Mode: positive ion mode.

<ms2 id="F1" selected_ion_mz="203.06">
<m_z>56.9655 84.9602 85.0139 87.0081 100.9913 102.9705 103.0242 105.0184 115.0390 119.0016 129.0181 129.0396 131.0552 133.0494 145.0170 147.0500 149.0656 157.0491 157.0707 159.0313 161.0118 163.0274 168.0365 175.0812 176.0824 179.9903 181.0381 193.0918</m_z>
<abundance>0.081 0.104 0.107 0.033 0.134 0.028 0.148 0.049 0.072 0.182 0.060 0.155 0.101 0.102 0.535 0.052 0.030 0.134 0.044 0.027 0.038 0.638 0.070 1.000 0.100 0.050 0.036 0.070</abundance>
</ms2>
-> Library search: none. Formula: undetermined. Elutes at 29.3 min.

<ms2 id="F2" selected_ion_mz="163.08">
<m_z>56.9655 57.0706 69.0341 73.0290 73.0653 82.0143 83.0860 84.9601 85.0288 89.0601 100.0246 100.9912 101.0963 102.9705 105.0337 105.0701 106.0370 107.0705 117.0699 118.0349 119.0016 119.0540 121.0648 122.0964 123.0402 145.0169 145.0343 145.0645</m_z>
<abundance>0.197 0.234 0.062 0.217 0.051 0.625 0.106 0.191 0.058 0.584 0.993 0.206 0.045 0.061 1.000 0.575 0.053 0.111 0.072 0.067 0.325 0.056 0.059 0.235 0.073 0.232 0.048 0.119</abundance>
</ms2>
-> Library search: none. Formula: undetermined. Fragments with one fitting formula: 89.0601 C4H9O2+. Elutes at 29.3 min.

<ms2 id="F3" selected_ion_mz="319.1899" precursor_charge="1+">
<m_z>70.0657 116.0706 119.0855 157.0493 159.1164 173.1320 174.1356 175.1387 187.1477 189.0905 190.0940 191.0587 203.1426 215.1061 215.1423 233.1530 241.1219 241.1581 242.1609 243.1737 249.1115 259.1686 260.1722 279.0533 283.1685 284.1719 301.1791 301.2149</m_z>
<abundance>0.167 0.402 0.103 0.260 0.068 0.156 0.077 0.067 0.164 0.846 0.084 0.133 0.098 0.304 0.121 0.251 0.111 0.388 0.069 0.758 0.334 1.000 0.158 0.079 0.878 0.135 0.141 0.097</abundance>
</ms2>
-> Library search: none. Formula: undetermined. Fragments with one fitting formula: 173.1320 C13H17+, 159.1164 C12H15+, 157.0493 C7H9O4+, 119.0855 C9H11+, 116.0706 C5H10NO2+. Elutes at 29.2 min.

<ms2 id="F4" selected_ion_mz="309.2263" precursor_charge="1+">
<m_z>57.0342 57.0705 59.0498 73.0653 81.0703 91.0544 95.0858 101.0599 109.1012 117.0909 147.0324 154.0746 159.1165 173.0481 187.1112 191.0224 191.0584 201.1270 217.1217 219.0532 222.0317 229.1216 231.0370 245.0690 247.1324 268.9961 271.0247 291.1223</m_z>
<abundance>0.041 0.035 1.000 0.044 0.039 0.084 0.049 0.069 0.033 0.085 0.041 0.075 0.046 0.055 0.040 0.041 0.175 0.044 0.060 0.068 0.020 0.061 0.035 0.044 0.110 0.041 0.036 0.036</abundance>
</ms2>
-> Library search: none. Formula: undetermined. Fragments with one fitting formula: 117.0909 C6H13O2+, 101.0599 C5H9O2+, 91.0544 C7H7+. Elutes at 29.1 min.

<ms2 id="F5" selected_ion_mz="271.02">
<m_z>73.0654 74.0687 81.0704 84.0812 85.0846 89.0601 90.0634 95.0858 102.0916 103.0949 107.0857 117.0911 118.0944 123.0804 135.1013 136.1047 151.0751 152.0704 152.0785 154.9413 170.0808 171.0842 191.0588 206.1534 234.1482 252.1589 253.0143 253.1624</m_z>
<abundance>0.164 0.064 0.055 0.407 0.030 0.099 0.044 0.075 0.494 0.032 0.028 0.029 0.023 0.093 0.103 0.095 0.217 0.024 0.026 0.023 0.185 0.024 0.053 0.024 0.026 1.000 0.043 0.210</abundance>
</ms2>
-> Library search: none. Formula: undetermined. Elutes at 29.4 min.

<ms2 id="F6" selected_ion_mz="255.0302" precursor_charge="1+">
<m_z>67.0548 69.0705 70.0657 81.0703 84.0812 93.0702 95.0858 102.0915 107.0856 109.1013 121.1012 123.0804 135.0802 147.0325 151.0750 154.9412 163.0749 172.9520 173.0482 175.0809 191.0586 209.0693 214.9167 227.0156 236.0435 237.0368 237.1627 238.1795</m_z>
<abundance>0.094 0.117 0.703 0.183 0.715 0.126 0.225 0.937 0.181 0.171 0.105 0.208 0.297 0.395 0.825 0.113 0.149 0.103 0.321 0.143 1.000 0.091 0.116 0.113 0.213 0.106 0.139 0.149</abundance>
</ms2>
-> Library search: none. Formula: undetermined. Fragments with one fitting formula: 135.0802 C9H11O+. Elutes at 29.0 min.

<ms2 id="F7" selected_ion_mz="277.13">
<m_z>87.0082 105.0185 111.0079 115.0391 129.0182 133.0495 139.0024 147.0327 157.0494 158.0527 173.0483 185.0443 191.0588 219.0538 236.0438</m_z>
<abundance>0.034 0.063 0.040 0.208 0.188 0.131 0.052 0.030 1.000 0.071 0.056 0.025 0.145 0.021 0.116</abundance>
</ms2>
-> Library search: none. Formula: undetermined. Fragments with one fitting formula: 157.0494 C7H9O4+, 133.0495 C5H9O4+, 129.0182 C5H5O4+, 115.0391 C5H7O3+, 105.0185 C3H5O4+. Elutes at 29.3 min.

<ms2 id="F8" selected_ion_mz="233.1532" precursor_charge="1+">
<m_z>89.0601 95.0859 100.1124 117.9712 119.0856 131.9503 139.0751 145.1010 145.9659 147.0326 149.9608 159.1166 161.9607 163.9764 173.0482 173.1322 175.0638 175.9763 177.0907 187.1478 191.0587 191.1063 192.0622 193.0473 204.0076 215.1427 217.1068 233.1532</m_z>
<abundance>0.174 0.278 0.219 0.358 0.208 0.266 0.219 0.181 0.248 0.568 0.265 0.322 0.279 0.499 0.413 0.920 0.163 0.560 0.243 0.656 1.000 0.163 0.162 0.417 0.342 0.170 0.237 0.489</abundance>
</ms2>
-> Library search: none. Formula: undetermined. Fragments with one fitting formula: 173.1322 C13H17+, 159.1166 C12H15+, 145.1010 C11H13+, 139.0751 C8H11O2+, 119.0856 C9H11+, 100.1124 C6H14N+, 95.0859 C7H11+, 89.0601 C4H9O2+. Elutes at 29.3 min.

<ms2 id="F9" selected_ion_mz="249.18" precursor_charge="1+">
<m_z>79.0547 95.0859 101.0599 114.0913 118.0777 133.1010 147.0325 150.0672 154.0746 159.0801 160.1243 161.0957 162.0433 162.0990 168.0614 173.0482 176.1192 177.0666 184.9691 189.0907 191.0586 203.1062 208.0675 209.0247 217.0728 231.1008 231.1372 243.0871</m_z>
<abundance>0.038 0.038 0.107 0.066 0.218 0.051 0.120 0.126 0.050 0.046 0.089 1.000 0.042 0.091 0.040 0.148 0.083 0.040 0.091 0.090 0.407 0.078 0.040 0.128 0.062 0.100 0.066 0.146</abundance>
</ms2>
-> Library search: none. Formula: undetermined. Fragments with one fitting formula: 114.0913 C6H12NO+, 101.0599 C5H9O2+. Elutes at 29.3 min.

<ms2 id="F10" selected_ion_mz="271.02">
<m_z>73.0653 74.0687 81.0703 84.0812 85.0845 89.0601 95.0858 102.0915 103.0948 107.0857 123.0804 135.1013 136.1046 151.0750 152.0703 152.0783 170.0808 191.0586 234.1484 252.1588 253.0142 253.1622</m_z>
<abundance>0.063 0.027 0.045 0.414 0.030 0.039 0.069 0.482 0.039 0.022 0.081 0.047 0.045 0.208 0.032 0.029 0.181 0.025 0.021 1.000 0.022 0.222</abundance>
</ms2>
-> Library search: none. Formula: undetermined. Elutes at 29.1 min.

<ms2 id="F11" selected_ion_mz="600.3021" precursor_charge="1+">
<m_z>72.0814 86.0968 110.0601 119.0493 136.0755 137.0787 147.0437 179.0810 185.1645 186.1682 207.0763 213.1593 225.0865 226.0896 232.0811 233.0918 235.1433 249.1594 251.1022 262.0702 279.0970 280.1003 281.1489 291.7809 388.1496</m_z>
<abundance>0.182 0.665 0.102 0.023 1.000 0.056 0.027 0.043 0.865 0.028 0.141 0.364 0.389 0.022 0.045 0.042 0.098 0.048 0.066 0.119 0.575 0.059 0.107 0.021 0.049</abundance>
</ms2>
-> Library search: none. Formula: undetermined. Fragments with one fitting formula: 136.0755 C8H10NO+, 110.0601 C6H8NO+. Elutes at 29.3 min.

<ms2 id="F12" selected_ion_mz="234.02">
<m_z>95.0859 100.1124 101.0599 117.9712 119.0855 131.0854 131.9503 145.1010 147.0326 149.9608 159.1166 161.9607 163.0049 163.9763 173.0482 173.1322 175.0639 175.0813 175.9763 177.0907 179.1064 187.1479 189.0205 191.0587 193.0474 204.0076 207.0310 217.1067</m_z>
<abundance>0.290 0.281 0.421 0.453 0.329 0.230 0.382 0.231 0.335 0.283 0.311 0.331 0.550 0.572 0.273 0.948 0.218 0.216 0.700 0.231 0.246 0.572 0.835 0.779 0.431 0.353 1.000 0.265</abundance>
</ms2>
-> Likely iron adduct ion: FeC7H14O5+. Elutes at 29.4 min.

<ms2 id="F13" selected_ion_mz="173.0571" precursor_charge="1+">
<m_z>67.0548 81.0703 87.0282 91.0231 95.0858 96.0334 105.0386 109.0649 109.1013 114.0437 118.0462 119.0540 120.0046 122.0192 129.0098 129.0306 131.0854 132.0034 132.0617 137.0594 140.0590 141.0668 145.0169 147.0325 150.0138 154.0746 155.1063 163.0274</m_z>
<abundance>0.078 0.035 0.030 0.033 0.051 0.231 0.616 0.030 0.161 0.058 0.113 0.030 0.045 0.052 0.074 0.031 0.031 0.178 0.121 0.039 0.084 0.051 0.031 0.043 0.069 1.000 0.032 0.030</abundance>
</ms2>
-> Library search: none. Formula: undetermined. Elutes at 29.3 min.

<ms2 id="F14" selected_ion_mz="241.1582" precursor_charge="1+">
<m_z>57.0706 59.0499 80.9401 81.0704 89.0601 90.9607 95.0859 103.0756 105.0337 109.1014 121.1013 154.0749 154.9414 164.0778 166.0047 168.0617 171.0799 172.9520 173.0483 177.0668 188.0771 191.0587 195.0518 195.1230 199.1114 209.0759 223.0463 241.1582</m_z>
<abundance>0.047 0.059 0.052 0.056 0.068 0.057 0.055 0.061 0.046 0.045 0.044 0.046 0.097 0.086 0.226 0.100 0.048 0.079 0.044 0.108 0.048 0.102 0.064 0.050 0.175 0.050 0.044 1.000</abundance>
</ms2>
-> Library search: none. Formula: undetermined. Fragments with one fitting formula: 171.0799 C12H11O+, 121.1013 C9H13+, 109.1014 C8H13+, 95.0859 C7H11+. Elutes at 29.3 min.

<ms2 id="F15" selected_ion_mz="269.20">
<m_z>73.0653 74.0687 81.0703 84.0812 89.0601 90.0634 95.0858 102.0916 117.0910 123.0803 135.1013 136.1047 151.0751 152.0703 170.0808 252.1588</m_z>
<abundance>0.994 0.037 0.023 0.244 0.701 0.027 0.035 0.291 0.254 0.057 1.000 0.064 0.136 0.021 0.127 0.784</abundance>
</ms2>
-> Possibly a dimer of the ion at 135.1013. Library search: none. Formula: undetermined. Elutes at 29.4 min.

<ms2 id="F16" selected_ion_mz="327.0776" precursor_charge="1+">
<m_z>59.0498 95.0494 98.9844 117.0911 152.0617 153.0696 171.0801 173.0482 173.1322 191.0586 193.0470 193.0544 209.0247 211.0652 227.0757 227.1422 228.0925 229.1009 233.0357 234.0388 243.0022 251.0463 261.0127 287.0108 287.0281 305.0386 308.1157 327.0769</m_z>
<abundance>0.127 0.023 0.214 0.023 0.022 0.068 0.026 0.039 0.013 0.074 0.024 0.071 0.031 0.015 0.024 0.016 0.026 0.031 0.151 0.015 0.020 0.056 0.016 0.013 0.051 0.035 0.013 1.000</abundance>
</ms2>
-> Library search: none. Formula: undetermined. Fragments with one fitting formula: 117.0911 C6H13O2+, 95.0494 C6H7O+. Elutes at 29.1 min.

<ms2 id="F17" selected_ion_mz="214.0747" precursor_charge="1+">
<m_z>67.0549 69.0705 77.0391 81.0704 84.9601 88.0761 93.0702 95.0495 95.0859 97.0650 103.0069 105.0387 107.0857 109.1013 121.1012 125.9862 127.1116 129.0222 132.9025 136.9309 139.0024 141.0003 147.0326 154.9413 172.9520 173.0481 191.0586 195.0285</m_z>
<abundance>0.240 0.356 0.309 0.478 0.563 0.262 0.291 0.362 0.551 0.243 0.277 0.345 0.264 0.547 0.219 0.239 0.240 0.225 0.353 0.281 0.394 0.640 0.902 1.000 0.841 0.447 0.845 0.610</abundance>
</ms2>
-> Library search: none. Formula: undetermined. Fragments with one fitting formula: 109.1013 C8H13+, 107.0857 C8H11+, 97.0650 C6H9O+, 95.0859 C7H11+, 95.0495 C6H7O+, 93.0702 C7H9+. Elutes at 29.3 min.

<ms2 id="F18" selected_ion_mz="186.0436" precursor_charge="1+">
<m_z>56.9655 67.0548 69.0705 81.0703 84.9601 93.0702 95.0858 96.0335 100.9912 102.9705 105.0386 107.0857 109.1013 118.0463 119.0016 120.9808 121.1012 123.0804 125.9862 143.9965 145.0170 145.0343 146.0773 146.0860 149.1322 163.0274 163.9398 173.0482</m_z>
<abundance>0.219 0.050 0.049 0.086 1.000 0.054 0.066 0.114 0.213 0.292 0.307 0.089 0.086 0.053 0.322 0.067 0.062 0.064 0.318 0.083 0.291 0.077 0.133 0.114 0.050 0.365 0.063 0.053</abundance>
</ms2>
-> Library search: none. Formula: undetermined. Fragments with one fitting formula: 123.0804 C8H11O+, 107.0857 C8H11+. Elutes at 29.4 min.

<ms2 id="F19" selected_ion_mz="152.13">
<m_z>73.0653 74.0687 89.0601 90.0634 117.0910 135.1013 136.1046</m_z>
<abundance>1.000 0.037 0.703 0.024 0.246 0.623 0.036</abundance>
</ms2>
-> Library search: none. Formula: undetermined. Elutes at 29.4 min.

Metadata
Species: Aspergillus wentii
Acquired on: Q Exactive
Study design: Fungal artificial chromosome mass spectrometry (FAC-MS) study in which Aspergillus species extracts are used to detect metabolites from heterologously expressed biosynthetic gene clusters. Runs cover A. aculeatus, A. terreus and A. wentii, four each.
Data set: FAC-MS A terreus
Repository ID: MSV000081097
